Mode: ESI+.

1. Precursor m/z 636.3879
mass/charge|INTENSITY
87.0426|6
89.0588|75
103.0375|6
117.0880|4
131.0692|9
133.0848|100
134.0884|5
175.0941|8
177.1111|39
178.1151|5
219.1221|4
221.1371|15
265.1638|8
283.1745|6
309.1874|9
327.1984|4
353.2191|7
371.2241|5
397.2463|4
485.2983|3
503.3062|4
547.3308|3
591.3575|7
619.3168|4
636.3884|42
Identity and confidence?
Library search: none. No confident formula. Fragments with one fitting formula: 103.0375 C4H7O3+, 89.0588 C4H9O2+, 87.0426 C4H7O2+. Often a marker: 89.0588 (polyethylene glycol unit); isomers are possible. RT 180 s.

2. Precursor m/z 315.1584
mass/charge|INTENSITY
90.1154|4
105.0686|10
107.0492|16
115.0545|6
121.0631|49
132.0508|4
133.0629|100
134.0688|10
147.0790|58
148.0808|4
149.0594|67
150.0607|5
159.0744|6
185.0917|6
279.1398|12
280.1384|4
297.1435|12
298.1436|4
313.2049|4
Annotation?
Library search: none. No confident formula. Fragments with one fitting formula: 105.0686 C8H9+. RT 232 s.

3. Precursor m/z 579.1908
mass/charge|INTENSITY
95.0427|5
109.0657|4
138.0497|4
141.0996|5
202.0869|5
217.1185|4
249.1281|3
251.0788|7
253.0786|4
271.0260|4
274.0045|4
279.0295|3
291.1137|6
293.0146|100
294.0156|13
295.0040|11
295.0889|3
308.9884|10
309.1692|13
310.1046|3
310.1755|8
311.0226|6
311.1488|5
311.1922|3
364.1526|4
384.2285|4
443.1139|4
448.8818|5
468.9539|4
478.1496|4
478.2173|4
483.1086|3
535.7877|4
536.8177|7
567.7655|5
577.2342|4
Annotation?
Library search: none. No confident formula. RT 147 s.

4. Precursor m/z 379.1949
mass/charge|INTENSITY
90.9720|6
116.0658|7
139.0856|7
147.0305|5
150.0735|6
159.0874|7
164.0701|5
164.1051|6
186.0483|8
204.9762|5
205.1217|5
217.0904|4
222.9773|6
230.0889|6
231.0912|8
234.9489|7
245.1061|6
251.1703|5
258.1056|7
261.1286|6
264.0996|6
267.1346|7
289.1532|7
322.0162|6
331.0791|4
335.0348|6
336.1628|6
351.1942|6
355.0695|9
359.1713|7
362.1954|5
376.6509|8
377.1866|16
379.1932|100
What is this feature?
Ion formula probably C16H28N4NaO5+. Another ion of the same compound would help confirm this. RT 133 s.

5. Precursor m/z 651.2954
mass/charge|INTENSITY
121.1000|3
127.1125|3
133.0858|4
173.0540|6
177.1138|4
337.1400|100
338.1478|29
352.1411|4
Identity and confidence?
Ion C38H44NaO8+, likely [2M+Na]+ of C19H22O4; structure open. Another ion of the same compound would help confirm this. RT 232 s.

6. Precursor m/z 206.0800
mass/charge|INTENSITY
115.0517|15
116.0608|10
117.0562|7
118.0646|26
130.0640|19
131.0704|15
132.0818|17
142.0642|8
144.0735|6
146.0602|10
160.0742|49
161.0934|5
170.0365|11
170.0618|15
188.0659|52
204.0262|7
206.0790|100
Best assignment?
Composition C11H12NO3+; not identified further. This scan alone may not settle the call. RT 165 s.

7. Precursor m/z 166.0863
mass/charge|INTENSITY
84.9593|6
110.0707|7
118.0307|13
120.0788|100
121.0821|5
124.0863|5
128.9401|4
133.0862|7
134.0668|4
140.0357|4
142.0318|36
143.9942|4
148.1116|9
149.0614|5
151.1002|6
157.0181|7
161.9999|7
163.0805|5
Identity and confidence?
Ion formula probably C9H12NO2+. RT 143 s.

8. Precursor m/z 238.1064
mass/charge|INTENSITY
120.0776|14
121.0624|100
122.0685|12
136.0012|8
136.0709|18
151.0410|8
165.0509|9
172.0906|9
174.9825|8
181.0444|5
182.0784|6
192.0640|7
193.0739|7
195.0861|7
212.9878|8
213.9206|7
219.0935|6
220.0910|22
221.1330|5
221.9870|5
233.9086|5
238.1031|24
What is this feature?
Composition C12H16NO4+; not identified further. This scan alone may not settle the call. Some main peaks are unassigned, so the spectrum may be mixed. RT 130 s.

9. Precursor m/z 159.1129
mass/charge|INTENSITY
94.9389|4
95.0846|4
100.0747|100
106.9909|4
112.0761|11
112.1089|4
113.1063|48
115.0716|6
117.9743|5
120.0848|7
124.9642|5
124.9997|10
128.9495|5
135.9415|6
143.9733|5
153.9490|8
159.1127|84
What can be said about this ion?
Ion C7H15N2O2+, likely [M+H]+ of C7H14N2O2; structure open. This scan alone may not settle the call. RT 42 s.
Fragment ions: 100.0747 = C5H10NO+ (C2H5NO lost); 113.1063 = C6H13N2+ (CH2O2 lost); 159.1127 = C7H15N2O2+ (precursor)

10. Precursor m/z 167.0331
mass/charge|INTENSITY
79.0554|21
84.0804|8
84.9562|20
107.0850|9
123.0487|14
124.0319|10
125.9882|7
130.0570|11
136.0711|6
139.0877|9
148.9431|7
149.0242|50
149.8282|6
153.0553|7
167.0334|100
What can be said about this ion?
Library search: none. No confident formula. RT 130 s.

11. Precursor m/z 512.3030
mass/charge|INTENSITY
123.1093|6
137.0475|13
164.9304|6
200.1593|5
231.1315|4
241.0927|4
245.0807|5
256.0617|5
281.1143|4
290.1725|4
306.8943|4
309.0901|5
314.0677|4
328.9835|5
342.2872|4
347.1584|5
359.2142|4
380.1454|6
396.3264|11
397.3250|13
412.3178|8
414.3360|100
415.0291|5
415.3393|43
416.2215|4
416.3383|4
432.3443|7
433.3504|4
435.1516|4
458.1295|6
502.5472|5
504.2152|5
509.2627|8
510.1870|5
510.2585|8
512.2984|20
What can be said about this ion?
Ion formula probably C27H46NO6S+. RT 178 s.

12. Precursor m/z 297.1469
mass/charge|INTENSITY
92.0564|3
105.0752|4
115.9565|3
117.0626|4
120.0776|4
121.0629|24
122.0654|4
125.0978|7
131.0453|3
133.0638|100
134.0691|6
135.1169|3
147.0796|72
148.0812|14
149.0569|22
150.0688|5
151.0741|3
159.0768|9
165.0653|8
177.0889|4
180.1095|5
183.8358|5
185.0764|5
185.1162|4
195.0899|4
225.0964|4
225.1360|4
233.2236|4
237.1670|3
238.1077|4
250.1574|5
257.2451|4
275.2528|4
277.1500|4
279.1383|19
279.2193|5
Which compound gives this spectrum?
Ion formula probably C19H21O3+. This scan alone may not settle the call. RT 231 s.
Fragment ions: 121.0629 = C8H9O+; 133.0638 = C9H9O+; 147.0796 = C10H11O+; 177.0889 = C11H13O2+

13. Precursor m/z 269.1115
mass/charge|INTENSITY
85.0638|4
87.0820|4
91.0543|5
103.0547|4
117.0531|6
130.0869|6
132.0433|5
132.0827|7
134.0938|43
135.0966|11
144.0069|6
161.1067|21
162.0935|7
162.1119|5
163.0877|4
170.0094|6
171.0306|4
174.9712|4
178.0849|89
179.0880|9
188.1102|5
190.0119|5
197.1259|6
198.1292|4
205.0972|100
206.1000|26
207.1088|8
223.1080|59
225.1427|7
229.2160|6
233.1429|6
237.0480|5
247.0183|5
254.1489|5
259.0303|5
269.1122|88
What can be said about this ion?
Composition C12H17N2O5+; not identified further. This scan alone may not settle the call. RT 130 s.

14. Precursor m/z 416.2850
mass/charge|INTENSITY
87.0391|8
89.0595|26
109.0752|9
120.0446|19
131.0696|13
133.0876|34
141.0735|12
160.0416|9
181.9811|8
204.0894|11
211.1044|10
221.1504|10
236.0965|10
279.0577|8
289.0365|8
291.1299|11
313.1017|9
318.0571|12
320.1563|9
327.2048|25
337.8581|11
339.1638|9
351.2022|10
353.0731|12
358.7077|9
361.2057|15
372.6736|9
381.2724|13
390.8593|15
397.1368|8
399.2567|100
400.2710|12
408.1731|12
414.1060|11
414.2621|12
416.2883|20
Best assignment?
Ion formula probably C18H42NO9+. This scan alone may not settle the call. RT 174 s.

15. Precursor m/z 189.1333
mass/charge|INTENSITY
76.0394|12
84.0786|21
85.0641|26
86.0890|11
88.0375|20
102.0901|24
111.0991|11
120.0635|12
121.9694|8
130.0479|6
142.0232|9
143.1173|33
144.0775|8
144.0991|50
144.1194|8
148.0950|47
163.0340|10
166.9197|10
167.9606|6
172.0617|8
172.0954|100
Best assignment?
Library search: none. No confident formula. Fragments with one fitting formula: 148.0950 C6H14NO3+, 143.1173 C7H15N2O+, 76.0394 C2H6NO2+. RT 32 s.

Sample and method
Organism: Homo sapiens
Instrument: maXis
Preparation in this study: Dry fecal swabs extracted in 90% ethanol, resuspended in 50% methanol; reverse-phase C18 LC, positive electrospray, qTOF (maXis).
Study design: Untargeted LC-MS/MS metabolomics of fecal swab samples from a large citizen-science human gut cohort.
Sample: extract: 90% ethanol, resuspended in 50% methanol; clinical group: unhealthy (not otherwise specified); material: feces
Project: AmericanGut3K dataset
MassIVE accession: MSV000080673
